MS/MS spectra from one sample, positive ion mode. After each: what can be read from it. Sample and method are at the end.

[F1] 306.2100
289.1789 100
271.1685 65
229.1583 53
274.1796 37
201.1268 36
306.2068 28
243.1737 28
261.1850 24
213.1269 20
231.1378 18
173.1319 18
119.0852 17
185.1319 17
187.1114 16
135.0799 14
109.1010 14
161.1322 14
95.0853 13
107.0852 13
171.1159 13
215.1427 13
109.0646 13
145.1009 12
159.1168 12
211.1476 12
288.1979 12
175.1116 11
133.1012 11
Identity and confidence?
Small ions: 95.0853 C7H11+. No formula scored well. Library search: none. Retention 9.2 min.

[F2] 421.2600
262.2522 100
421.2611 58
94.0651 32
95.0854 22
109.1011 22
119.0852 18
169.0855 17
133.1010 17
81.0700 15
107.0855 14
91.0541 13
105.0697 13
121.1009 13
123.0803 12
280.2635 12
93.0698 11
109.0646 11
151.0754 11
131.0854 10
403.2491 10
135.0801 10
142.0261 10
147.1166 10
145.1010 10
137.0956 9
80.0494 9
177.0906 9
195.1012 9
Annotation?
Losses from the precursor: H2O to 403.2491. Small ions: 109.1011 C8H13+, 95.0854 C7H11+, 94.0651 C6H8N+. Tentative formulas, best first: C23H38N2O3P+ (100% of fragment height). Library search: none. Retention 8.7 min.

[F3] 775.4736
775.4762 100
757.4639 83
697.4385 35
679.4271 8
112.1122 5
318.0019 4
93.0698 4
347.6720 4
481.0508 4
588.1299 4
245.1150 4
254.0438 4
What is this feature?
Losses from the precursor: H2O to 757.4639. Small ions: 112.1122 C7H14N+. No formula scored well. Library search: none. Retention 8.4 min.

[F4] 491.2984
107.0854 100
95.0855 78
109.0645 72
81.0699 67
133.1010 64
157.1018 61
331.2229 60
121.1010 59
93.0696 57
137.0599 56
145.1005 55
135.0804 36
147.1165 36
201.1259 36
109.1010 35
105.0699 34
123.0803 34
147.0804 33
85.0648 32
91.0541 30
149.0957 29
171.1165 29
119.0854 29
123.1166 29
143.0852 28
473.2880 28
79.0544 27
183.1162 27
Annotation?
Losses from the precursor: H2O to 473.2880. Small ions: 109.0645 C7H9O+, 107.0854 C8H11+, 95.0855 C7H11+. Tentative formulas, best first: C22H44N4O6P+ (100% of fragment height). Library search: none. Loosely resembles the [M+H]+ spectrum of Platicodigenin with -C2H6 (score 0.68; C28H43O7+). Retention 7.9 min.

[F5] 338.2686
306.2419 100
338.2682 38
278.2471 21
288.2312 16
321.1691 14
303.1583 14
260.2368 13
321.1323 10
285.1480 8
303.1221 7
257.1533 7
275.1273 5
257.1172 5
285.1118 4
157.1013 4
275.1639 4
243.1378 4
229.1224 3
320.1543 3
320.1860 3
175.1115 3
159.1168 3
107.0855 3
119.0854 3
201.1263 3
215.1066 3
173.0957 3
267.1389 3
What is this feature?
Losses from the precursor: CH4O to 306.2419, C2H4O2 to 278.2471. Likely formula C20H35NO3 ([M+H]+, ion C20H36NO3+). Retention 5.7 min.

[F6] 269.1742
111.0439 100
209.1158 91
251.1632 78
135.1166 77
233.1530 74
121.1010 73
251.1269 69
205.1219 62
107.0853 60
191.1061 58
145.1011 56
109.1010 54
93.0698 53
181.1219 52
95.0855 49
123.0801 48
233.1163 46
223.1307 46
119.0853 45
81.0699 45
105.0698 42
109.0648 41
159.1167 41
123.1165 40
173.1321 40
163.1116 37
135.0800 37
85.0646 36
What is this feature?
Losses from the precursor: H2O to 251.1632, 2 H2O to 233.1530, C6H10O4 to 123.1165. Likely formula C15H24O4 ([M+H]+, ion C15H25O4+). Retention 6.6 min.

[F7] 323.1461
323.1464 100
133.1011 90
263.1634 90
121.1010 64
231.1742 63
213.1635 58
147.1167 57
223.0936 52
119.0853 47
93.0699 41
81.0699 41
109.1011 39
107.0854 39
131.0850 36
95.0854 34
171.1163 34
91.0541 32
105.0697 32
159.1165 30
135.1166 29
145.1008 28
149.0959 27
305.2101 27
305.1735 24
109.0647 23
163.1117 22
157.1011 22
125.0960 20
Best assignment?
Ion formula probably C15H24NaO6+. This ion alone may not settle the call. Retention 9.3 min.

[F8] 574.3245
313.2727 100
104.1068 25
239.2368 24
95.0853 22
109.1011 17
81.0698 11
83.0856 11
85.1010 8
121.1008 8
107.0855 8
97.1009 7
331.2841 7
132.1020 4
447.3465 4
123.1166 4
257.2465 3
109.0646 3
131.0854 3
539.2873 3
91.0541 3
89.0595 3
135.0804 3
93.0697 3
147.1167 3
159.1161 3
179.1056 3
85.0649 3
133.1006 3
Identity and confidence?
Small ions: 109.1011 C8H13+, 104.1068 C5H14NO+, 95.0853 C7H11+. Possible markers: 104.1068 (choline). Tentative formulas, best first: C25H52NO11S+ (97% of fragment height); C28H49ClN3O7+ (100% of fragment height). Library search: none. Retention 10.3 min.

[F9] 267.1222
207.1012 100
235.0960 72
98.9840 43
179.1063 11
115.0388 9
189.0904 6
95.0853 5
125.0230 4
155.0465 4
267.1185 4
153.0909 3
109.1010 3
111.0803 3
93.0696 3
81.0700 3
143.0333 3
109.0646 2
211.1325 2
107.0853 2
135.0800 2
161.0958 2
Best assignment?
Losses from the precursor: CH4O to 235.0960, C2H4O2 to 207.1012. Likely formula C14H18O5 ([M+H]+, ion C14H19O5+). Retention 10.2 min.

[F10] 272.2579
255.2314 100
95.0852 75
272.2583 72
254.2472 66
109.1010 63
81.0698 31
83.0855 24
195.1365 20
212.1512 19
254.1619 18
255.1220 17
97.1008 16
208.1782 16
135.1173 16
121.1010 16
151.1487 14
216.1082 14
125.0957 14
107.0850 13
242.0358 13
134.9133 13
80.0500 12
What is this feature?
Losses from the precursor: NH3 to 255.2314, H2O to 254.2472. [M+H]+ of C16H33NO2; a weak lead is Myristoyl Ethanolamide, CCCCCCCCCCCCCC(=O)NCCO or something close to it. Retention 10.5 min.
Ranked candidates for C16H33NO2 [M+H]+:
- Myristoyl Ethanolamide, CCCCCCCCCCCCCC(=O)NCCO 0.70
- something else 0.30

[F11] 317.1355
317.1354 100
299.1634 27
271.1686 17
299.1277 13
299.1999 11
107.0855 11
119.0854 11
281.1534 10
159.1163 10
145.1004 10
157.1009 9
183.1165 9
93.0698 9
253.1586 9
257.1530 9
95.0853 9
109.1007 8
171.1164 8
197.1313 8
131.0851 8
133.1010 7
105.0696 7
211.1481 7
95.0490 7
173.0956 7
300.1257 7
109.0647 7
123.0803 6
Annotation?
Likely formula C16H22O5 ([M+Na]+, ion C16H22NaO5+). Retention 7.5 min.

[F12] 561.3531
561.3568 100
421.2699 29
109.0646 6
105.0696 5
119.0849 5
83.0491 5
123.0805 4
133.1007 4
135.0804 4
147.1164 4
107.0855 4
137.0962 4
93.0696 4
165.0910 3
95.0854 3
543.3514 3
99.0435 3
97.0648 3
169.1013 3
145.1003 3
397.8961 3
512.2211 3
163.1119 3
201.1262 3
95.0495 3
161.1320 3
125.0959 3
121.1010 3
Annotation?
Small ions: 119.0849 C9H11+, 109.0646 C7H9O+, 105.0696 C8H9+. Tentative formulas, best first: C31H49N2O7+ (92% of fragment height); C29H54O8P+ (92% of fragment height). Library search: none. Retention 6.9 min.

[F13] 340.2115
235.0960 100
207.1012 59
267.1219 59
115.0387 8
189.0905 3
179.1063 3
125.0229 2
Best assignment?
Ion formula probably C18H30NO5+. Retention 10.2 min.

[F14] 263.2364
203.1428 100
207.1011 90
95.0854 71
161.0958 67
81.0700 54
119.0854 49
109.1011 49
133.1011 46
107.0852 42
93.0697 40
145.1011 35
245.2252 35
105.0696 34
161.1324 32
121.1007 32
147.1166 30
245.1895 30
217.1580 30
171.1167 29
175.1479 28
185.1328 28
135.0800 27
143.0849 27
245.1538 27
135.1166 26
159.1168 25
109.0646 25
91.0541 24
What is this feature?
Losses from the precursor: H2O to 245.2252. The ion is C18H31O+. Retention 10.1 min.

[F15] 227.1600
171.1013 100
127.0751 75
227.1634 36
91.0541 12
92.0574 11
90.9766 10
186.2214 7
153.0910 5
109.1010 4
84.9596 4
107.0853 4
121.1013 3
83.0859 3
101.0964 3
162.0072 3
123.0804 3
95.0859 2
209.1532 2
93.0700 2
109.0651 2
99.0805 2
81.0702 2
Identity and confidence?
No formula scored well. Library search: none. Retention 8.9 min.

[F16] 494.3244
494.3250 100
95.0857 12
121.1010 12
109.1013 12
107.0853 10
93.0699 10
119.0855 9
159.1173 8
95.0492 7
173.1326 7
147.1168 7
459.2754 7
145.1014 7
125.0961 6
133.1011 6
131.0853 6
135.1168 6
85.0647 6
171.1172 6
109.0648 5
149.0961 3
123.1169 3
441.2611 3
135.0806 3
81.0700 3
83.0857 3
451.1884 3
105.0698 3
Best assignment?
Small ions: 109.1013 C8H13+, 107.0853 C8H11+, 95.0857 C7H11+. Tentative formulas, best first: C24H49NO7P+ (100% of fragment height); C31H44NO4+ (91% of fragment height). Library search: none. Retention 9.3 min.

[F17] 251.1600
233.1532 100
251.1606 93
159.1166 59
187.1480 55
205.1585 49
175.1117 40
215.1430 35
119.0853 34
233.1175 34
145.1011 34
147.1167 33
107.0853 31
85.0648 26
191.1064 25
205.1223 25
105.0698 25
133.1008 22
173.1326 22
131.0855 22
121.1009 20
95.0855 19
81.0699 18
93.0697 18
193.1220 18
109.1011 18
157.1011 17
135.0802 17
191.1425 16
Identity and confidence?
Ion formula probably C10H23N2O5+. This spectrum alone may not be enough to confirm it. Retention 8.1 min.

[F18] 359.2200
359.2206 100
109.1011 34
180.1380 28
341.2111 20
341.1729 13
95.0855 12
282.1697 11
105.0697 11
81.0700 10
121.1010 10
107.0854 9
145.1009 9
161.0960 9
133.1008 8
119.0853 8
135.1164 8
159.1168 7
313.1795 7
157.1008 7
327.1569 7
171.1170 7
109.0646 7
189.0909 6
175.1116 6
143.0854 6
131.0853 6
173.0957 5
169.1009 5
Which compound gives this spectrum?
Ion formula probably C22H31O4+. Retention 8.8 min.
Ranked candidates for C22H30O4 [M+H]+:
- Canrenoic acid, CC12CCC(=O)C=C1C=CC1C2CCC2(C)C1CCC2(O)CCC(=O)O 0.15
- something else 0.85

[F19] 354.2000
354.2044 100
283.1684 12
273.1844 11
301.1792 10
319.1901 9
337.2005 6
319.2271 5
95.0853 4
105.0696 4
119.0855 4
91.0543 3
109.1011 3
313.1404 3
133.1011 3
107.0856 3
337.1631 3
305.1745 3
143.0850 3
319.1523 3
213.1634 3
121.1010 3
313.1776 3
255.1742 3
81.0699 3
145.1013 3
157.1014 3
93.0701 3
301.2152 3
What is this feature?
Small ions: 119.0855 C9H11+, 105.0696 C8H9+, 95.0853 C7H11+. No formula scored well. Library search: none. Retention 8.4 min.
